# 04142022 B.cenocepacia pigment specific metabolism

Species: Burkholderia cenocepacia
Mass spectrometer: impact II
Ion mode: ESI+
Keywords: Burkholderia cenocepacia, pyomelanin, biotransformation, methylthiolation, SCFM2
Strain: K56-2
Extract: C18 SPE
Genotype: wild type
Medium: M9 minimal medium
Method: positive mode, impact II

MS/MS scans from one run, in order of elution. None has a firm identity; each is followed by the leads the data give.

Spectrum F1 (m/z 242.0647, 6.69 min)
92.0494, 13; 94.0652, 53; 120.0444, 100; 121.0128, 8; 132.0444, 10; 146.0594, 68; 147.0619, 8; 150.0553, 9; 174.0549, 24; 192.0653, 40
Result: Formula candidates: C10H12NO6+ (score 0.68, explains 87%); C14H12NOS+ (score 0.21, explains 55%). Top candidate: [M+H]+ of C10H11NO6. If C10H12NO6+: main product ions: 150.0553 C8H8NO2+, 146.0594 C9H8NO+, 132.0444 C8H6NO+, 121.0128 C3H5O5+, 120.0444 C7H6NO+, 94.0652 C6H8N+, 92.0494 C6H6N+. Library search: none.

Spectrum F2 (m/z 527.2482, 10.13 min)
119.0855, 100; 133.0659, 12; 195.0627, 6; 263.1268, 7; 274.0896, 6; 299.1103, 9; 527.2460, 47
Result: Ion C24H40NaO11+, likely [M+Na]+ of C24H40O11; structure open. This scan alone may not settle the call.
Peaks: 119.0855 C9H11+ | 133.0659 C9H9O+ | 195.0627 C8H12NaO4+ | 299.1103 C12H20NaO7+ | 527.2460 C24H40NaO11+ precursor

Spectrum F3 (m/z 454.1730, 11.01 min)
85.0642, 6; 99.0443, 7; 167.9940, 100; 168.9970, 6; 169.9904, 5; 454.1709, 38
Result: Formula candidates: C22H32NO5S2+ (score 0.12, explains 100%). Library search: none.

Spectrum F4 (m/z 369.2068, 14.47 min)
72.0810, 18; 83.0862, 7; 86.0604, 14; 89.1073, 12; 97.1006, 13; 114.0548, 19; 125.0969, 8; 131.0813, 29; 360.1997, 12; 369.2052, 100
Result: Tentative composition C18H34NaO4S+. Another ion of the same compound would help confirm this.
